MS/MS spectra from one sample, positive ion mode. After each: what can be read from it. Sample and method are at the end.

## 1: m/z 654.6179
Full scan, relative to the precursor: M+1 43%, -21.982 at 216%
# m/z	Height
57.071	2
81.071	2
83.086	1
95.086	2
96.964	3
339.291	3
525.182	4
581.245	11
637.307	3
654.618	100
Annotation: Composition C42H81NNaO2+; not identified further. Another ion of the same compound would help confirm this. Retention 895 s. Collision energy 27.5.

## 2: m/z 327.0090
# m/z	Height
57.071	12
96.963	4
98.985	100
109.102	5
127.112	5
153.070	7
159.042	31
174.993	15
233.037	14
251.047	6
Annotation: Tentative composition C9H19Cl3O4P+. The spectrum may be mixed. Retention 894 s. Collision energy 27.5.

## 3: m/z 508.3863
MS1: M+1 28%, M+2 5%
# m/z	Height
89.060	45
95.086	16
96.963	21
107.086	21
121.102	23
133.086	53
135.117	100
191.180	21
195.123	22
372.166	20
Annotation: C26H54NO8+; most likely C26H50O8 as [M+NH4]+. No structure assigned. Estimated probability 0.77. Retention 893 s. Collision energy 27.5.
Peak formulas, by exact mass: m/z 89.060 C4H9O2+; m/z 95.086 C7H11+; m/z 107.086 C8H11+; m/z 133.086 C6H13O3+; m/z 191.180 C14H23+; m/z 195.123 C8H19O5+

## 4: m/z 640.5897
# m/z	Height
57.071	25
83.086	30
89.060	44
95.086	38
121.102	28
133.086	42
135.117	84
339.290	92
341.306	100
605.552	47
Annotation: Composition C39H78NO5+; not identified further. Estimated probability 1.00. The spectrum may be mixed. Retention 894 s. Collision energy 27.5.
Peak formulas, by exact mass: m/z 57.071 C4H9+; m/z 83.086 C6H11+; m/z 95.086 C7H11+; m/z 339.290 C21H39O3+; m/z 605.552 C39H73O4+ (H2O + NH3 lost)

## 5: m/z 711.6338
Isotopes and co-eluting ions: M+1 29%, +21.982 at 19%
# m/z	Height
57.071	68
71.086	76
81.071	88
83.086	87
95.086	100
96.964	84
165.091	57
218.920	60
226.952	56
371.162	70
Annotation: Tentative composition C43H84NO6+. Retention 891 s. Collision energy 27.5.

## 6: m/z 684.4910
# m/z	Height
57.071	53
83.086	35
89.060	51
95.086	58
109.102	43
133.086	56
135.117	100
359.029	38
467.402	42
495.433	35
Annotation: Tentative composition C34H70NO12+. This spectrum alone may not be enough to confirm it. Estimated probability 0.71. The spectrum may be mixed. Retention 891 s. Collision energy 27.5.
Peak formulas, by exact mass: m/z 57.071 C4H9+; m/z 83.086 C6H11+; m/z 89.060 C4H9O2+; m/z 95.086 C7H11+; m/z 109.102 C8H13+; m/z 133.086 C6H13O3+

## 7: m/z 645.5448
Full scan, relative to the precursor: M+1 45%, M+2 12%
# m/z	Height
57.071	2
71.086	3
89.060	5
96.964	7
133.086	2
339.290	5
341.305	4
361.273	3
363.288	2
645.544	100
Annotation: Composition C39H74NaO5+; not identified further. Retention 895 s. Collision energy 27.5.

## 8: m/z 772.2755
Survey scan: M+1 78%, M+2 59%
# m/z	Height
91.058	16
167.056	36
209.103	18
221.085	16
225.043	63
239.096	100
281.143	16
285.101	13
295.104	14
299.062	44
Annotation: Reads as siloxane background ion. Estimated probability 0.95. Retention 892 s. Collision energy 27.5.

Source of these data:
Species: Homo sapiens
Mass spectrometer: Thermo Q Exactive Orbitrap
Preparation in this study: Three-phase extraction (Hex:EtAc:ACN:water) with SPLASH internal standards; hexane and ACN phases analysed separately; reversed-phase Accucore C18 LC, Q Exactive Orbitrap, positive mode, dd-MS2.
Clinical group: healthy
Extract: hexane phase (neutral lipids)
Material: adipose tissue
Sample: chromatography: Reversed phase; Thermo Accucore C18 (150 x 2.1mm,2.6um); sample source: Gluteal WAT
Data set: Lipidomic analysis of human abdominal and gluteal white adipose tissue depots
